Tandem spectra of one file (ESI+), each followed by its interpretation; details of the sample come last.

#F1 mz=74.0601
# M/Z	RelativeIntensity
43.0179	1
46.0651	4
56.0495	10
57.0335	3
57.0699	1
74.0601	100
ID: C3H8NO+; most likely C3H7NO as [M+H]+. No structure assigned. Estimated probability 0.88. The spectrum may be mixed. tR 7.5 min. Collision energy 30.
Annotated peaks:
- m/z 74.0601 precursor
- m/z 57.0335 C3H5O+
- m/z 56.0495 C3H6N+
- m/z 46.0651 C2H8N+
- m/z 43.0179 C2H3O+
Structure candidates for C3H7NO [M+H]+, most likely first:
- Aminoacetone, CC(=O)CN: 0.22
- Propanamide, CCC(N)=O: 0.09
- 2-aminoprop-2-en-1-ol, C=C(N)CO: 0.03
- not listed: 0.66

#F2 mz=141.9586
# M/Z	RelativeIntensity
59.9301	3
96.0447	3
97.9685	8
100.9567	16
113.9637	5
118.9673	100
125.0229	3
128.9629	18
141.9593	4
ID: Reads as inorganic or metal-containing ion. Estimated probability 0.80. The spectrum may be mixed. tR 7.5 min. Collision energy 30.

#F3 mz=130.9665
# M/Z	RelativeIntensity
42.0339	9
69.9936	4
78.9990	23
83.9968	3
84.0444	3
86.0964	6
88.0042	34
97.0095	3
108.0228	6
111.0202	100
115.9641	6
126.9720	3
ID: Unassigned. The spectrum may be mixed. tR 7.5 min. Collision energy 30.

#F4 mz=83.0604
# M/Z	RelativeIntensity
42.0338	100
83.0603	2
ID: The ion is C4H7N2+. Estimated probability 0.99. tR 7.6 min. Collision energy 30.
Annotated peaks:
- m/z 83.0603 precursor
- m/z 42.0338 C2H4N+

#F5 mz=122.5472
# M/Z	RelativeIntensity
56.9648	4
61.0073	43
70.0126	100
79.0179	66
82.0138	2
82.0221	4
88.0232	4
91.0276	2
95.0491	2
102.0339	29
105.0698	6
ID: No confident match or formula. tR 7.6 min. Collision energy 30.

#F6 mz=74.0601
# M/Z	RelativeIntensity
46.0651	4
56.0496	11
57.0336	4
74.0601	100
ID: C3H8NO+; most likely C3H7NO as [M+H]+. No structure assigned. Estimated probability 0.89. The spectrum may be mixed. tR 7.6 min. Collision energy 30.
Annotated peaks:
- m/z 74.0601 precursor
- m/z 57.0336 C3H5O+
- m/z 56.0496 C3H6N+
- m/z 46.0651 C2H8N+
Structure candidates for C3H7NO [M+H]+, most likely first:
- Aminoacetone, CC(=O)CN: 0.22
- Propanamide, CCC(N)=O: 0.09
- 2-aminoprop-2-en-1-ol, C=C(N)CO: 0.03
- not listed: 0.66

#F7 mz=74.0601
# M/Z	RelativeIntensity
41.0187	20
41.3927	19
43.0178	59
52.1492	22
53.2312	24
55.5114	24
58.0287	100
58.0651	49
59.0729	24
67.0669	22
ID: [M+H]+ of C3H7NO; a weak lead is N-Methylacetamide, CNC(C)=O or something close to it. The spectrum may be mixed. tR 7.6 min. Collision energy 30.

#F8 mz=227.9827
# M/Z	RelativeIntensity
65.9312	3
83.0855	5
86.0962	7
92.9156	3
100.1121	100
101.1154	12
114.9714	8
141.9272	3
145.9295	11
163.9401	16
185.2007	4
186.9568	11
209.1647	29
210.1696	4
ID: Unassigned. tR 7.6 min. Collision energy 30.

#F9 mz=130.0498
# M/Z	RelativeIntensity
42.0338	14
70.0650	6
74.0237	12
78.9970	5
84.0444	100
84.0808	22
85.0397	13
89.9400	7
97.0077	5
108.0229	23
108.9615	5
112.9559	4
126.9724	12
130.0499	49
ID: [M+H]+ of C5H7NO3; a weak lead is Pyroglutamic acid, O=C1CCC(C(=O)O)N1 or something close to it. Estimated probability 0.69. The spectrum may be mixed. tR 7.6 min. Collision energy 30.
Annotated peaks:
- m/z 130.0499 precursor
- m/z 84.0444 C4H6NO+
- m/z 74.0237 C2H4NO2+
- m/z 42.0338 C2H4N+
Structure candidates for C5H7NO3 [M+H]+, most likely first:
- Pyroglutamic acid, O=C1CCC(C(=O)O)N1: 0.34
- not listed: 0.66

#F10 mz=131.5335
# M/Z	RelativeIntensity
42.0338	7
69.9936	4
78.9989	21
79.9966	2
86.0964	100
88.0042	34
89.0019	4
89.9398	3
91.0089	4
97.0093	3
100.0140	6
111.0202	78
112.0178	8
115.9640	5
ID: Unknown. The spectrum may be mixed. tR 7.6 min. Collision energy 30.

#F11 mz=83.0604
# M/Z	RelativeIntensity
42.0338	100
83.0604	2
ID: The ion is C4H7N2+. Estimated probability 0.99. tR 7.6 min. Collision energy 30.
Annotated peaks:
- m/z 83.0604 precursor
- m/z 42.0338 C2H4N+

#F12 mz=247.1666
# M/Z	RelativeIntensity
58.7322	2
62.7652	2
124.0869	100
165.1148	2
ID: Ion formula probably C12H19N6+. A better scan would help confirm this. Estimated probability 0.79. tR 7.6 min. Collision energy 30.
Annotated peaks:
- m/z 124.0869 C6H10N3+

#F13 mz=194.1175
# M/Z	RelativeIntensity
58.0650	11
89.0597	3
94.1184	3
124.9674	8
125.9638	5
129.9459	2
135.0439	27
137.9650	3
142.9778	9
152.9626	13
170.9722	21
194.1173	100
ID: Losses from the precursor: C3H9N to 135.0439. Low-mass fragments fit 89.0597 C4H9O2+, 58.0650 C3H8N+. The spectrum may be mixed. tR 7.7 min. Collision energy 30.

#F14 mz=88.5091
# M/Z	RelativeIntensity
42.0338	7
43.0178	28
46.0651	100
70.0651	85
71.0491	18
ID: Unknown. The spectrum may be mixed. tR 7.7 min. Collision energy 30.

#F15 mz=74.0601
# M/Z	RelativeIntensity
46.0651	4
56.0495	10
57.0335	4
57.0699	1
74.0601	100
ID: C3H8NO+; most likely C3H7NO as [M+H]+. No structure assigned. Estimated probability 0.88. tR 7.7 min. Collision energy 30.
Annotated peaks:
- m/z 74.0601 precursor
- m/z 57.0335 C3H5O+
- m/z 56.0495 C3H6N+
- m/z 46.0651 C2H8N+
Structure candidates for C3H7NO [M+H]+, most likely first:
- Aminoacetone, CC(=O)CN: 0.22
- Propanamide, CCC(N)=O: 0.09
- 2-aminoprop-2-en-1-ol, C=C(N)CO: 0.03
- not listed: 0.66

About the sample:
Organism or sample type: Lacticaseibacillus casei
Instrument: Thermo Orbitrap Exploris 120
This injection: genotype: wild type; medium: MRS; method: positive ion mode, reversed phase; time: 2 hours; material: bacterial cells; dose: 1.5 mM; treatment: hydrogen peroxide oxidative stress
Title: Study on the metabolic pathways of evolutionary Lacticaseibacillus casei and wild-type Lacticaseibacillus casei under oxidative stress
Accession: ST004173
